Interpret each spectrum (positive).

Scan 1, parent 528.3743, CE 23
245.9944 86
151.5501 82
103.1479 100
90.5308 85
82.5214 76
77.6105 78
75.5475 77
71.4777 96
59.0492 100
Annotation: Ion formula probably C25H54NO10+. This scan alone may not settle the call. Some main peaks are unassigned, so the spectrum may be mixed. RT 128 s.

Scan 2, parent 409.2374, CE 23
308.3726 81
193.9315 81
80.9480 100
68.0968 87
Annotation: Ion formula probably C26H33O4+. This scan alone may not settle the call. RT 134 s.

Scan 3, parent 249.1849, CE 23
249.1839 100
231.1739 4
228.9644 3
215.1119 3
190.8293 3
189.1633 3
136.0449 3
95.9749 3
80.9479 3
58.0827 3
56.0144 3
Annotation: The ion is C16H25O2+. The spectrum may be mixed. RT 135 s.

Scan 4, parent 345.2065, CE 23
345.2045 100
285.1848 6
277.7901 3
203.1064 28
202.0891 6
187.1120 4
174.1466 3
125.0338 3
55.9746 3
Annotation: Ion formula probably C21H29O4+. This scan alone may not settle the call. RT 137 s.
Annotated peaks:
  m/z 187.1120 C13H15O+
  m/z 203.1064 C13H15O2+
  m/z 285.1848 C19H25O2+ (C2H4O2 lost)
  m/z 345.2045 precursor

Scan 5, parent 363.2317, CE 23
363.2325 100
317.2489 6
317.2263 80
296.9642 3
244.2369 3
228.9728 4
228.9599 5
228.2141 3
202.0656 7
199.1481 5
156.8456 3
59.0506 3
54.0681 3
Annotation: Ion formula probably C25H31O2+. This scan alone may not settle the call. RT 139 s.
Annotated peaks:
  m/z 199.1481 C15H19+
  m/z 317.2263 C24H29+ (CH2O2 lost)
  m/z 363.2325 precursor

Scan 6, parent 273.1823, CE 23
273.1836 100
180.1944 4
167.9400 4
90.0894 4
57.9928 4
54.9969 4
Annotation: The ion is C16H26NaO2+. Another ion of the same compound would help confirm this. The spectrum may be mixed. RT 149 s.

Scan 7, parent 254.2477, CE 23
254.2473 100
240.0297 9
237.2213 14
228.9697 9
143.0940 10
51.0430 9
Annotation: The ion is C16H32NO+. RT 155 s.

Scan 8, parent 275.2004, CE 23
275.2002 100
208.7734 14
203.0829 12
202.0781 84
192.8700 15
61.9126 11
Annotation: Ion formula probably C18H27O2+. RT 155 s.

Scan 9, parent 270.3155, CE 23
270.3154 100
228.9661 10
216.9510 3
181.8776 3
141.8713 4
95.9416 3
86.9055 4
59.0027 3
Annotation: Ion formula probably C18H40N+. RT 164 s.

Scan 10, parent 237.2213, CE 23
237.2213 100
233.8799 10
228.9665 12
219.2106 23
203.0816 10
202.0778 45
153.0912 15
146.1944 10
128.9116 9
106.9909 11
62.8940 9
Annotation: Ion formula probably C16H29O+. This scan alone may not settle the call. The spectrum may be mixed. RT 173 s.

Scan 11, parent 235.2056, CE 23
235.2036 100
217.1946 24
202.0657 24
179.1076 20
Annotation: Ion formula probably C16H27O+. The spectrum may be mixed. RT 178 s.

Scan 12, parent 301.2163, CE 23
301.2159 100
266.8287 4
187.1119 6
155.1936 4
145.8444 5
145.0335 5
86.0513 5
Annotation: Ion formula probably C20H29O2+. This scan alone may not settle the call. The spectrum may be mixed. RT 180 s.

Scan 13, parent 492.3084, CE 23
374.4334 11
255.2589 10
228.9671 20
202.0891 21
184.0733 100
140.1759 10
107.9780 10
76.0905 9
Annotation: A weak lead: LPC 16:2, C24H46NO7P, [M+H]+. RT 201 s.
Annotated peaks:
  m/z 184.0733 C5H15NO4P+

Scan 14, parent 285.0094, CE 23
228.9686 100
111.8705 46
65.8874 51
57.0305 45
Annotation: Likely inorganic or metal-containing ion. The spectrum may be mixed. RT 217 s.

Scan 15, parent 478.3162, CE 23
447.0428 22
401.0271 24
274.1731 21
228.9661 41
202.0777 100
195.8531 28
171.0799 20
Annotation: Ion formula probably C27H44NO6+. Some main peaks are unassigned, so the spectrum may be mixed. RT 218 s.

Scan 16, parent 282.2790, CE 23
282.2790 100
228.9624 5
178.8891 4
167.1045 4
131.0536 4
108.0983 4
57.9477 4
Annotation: Ion formula probably C18H36NO+. RT 227 s.

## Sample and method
Organism: Homo sapiens
MS platform: Thermo Orbitrap Exploris 240
Treatment: HCMV infection (TB40/E-GFP)
Time: 48 hours post infection
Material: cultured fibroblast cells
Strain: HFF-hTERT fibroblasts
Study: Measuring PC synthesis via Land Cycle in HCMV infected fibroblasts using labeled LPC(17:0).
